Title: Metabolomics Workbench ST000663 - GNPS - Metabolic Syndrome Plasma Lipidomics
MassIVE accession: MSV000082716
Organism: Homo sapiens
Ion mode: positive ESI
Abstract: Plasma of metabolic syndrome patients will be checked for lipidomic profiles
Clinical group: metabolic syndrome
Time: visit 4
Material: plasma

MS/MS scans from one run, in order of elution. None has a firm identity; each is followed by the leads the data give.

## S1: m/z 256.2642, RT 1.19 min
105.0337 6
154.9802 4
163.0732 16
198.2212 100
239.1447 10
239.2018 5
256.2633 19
Best ion formula, uncertain: C16H34NO+. This spectrum alone may not be enough to confirm it. Confidence 0.74.
Candidates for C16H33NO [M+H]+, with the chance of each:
- N,N-dimethyltetradecanamide, CCCCCCCCCCCCCC(=O)N(C)C: 0.25
- something else: 0.75
Peak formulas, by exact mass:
- 198.2212 = C13H28N+ (C3H6O lost)
- 256.2633 = C16H34NO+ precursor

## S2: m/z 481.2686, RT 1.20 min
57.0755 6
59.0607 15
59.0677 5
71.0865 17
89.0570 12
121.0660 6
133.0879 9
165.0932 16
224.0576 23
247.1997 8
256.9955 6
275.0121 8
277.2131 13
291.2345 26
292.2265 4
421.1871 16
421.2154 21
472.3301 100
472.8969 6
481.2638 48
Best ion formula, uncertain: C28H37N2O5+. This ion alone may not settle the call.

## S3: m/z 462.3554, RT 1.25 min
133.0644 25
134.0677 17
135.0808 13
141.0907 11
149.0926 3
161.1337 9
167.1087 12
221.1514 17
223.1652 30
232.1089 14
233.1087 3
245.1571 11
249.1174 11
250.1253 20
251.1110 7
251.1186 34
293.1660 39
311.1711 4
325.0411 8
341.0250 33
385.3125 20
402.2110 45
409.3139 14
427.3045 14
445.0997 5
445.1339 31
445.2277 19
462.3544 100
Best ion formula, uncertain: C28H48NO4+. This scan alone may not settle the call. Much of the strong signal is not assigned to this ion.

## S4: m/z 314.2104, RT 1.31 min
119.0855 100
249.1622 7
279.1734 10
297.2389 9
C20H28NO2+; most likely C20H24O2 as [M+NH4]+. No structure assigned. Confidence 0.79.
Peak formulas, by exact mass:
- 119.0855 = C9H11+
- 249.1622 = C19H21+ (CH7NO2 lost)
- 279.1734 = C20H23O+ (H2O + NH3 lost)

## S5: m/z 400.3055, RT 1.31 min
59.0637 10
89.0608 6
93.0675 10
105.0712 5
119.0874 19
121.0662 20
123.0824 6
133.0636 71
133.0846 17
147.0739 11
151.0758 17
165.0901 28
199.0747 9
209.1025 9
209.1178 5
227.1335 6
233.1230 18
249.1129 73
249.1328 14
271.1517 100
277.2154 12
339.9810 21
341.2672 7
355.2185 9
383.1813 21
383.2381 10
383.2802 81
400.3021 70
Losses from the precursor: NH3 to 383.2802. Fragments with one fitting formula: 105.0712 C8H9+, 89.0608 C4H9O2+. No confident formula. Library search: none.

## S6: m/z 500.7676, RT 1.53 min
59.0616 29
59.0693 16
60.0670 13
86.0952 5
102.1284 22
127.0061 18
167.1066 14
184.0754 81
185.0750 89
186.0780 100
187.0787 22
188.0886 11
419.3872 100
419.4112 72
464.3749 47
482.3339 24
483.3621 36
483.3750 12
Fragments with one fitting formula: 102.1284 C6H16N+, 59.0616 C2H7N2+. No confident formula. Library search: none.

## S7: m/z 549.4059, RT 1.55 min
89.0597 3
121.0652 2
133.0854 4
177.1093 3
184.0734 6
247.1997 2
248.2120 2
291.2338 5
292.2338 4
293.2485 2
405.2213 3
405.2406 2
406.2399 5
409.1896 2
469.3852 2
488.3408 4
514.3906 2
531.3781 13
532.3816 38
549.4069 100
Losses from the precursor: NH3 to 532.3816. Fragments with one fitting formula: 89.0597 C4H9O2+. No confident formula. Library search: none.

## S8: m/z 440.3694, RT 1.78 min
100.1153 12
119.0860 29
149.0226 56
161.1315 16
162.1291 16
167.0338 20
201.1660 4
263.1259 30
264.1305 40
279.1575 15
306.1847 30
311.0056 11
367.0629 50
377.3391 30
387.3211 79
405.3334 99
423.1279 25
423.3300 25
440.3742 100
Losses from the precursor: H2O + NH3 to 405.3334. Fragments with one fitting formula: 119.0860 C9H11+. No confident formula. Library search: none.
